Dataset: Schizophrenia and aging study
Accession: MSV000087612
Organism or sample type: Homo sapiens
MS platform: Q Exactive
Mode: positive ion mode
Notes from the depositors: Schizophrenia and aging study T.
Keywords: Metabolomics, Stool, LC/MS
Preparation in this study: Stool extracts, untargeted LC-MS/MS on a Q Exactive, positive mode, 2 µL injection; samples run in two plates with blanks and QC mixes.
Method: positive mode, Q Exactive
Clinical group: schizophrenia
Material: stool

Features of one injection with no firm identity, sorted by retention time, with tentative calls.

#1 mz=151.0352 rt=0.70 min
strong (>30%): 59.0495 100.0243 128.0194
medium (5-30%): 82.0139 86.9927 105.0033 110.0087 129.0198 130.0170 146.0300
Probably not a sample metabolite as such: magnesium adduct ion, MgC5H7N2O2+. This scan alone may not settle the call. Confidence 0.77.

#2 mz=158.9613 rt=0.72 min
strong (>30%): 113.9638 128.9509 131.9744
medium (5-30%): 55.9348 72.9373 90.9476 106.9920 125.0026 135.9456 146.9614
Reads as inorganic or metal-containing ion. Confidence 0.80.

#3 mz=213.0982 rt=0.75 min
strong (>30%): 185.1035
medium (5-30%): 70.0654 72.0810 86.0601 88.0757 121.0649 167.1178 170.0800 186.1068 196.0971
Best ion formula, uncertain: C8H13N4O3+. Confidence 0.57.
Annotated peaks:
70.0654 C4H8N+
72.0810 C4H10N+
86.0601 C4H8NO+
88.0757 C4H10NO+
170.0800 C6H10N4O2+•
185.1035 C7H13N4O2+ (loss of CO)

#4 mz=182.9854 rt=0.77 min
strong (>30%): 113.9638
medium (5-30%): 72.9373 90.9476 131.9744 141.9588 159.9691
Reads as inorganic or metal-containing ion. Confidence 0.80.

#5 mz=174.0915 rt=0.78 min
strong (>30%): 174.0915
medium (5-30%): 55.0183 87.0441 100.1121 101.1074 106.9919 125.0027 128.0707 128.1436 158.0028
Best ion formula, uncertain: C11H12NO+. This scan alone may not settle the call.

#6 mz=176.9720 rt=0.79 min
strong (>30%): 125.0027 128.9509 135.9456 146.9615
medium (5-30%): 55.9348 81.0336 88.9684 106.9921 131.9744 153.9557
Reads as inorganic or metal-containing ion. Confidence 0.80.

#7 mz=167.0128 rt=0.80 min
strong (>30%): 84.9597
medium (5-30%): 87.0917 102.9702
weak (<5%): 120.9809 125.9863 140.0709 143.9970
Probably not a sample metabolite as such: calcium adduct ion, CaC5H7N2O2+. Confidence 0.86.

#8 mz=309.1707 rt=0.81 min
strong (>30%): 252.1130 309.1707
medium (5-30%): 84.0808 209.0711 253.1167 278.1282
[M+H]+ of C18H20N4O; a weak lead is CN1CCN(C2=Nc3cc(O)ccc3Nc3ccccc32)CC1 or something close to it. Confidence 0.52.
Candidates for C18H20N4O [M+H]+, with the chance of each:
25% CN1CCN(C2=Nc3cc(O)ccc3Nc3ccccc32)CC1
4% CN1CCN(C2=Nc3ccc(O)cc3Nc3ccccc32)CC1 (in silico)
4% 6-(4-methylpiperazin-1-yl)benzo[b][1,4]benzoxazepin-8-amine, CN1CCN(C2=Nc3ccccc3Oc3ccc(N)cc32)CC1
67% something else
Annotated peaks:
84.0808 C5H10N+
209.0711 C13H9N2O+
252.1130 C15H14N3O+ (loss of C3H7N)
278.1282 C17H16N3O+ (loss of CH5N)
309.1707 C18H21N4O+ (precursor)

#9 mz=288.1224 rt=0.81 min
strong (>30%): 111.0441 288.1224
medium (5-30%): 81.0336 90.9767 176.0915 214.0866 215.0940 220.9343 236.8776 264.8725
C16H18NO4+; most likely C16H17NO4 as [M+H]+. No structure assigned. Confidence 0.75.
Annotated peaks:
81.0336 C5H5O+
111.0441 C6H7O2+
214.0866 C13H12NO2+ (loss of C3H6O2)
215.0940 C13H13NO2+•
288.1224 C16H18NO4+ (precursor)

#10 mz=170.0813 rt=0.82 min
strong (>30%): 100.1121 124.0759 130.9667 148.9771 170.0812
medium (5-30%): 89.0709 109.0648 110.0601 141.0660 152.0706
Best ion formula, uncertain: C8H12NO3+. Some main peaks are unassigned, so the spectrum may be mixed.

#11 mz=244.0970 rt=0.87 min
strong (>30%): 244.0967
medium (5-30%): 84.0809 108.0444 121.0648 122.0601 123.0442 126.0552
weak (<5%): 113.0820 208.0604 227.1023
Best ion formula, uncertain: C14H14NO3+. Confidence 0.68.
Annotated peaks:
108.0444 C6H6NO+
121.0648 C8H9O+
122.0601 C7H8NO+
123.0442 C7H7O2+
126.0552 C6H8NO2+
244.0967 C14H14NO3+ (precursor)

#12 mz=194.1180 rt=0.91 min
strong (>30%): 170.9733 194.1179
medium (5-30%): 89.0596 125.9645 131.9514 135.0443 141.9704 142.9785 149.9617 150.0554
Best ion formula, uncertain: C11H16NO2+. This scan alone may not settle the call.

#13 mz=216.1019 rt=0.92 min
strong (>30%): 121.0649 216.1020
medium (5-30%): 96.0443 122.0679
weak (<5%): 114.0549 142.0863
Best ion formula, uncertain: C13H14NO2+. Confidence 0.68.
Annotated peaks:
96.0443 C5H6NO+
114.0549 C5H8NO2+
121.0649 C8H9O+ (loss of C5H5NO)
216.1020 C13H14NO2+ (precursor)

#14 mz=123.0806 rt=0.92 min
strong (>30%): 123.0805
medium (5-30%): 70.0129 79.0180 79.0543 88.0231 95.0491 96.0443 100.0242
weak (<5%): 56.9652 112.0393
Ion formula C8H11O+; adduct and structure open. May be an in-source fragment.

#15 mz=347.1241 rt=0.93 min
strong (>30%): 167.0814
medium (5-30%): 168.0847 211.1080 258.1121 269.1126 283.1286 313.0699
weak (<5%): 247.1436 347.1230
C17H19N2O6+; most likely C17H18N2O6 as [M+H]+. No structure assigned. Confidence 0.74.
Annotated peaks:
167.0814 C8H11N2O2+
211.1080 C10H15N2O3+
247.1436 C14H19N2O2+ (loss of C3O4)
258.1121 C15H16NO3+ (loss of C2H3NO3)
347.1230 C17H19N2O6+ (precursor)
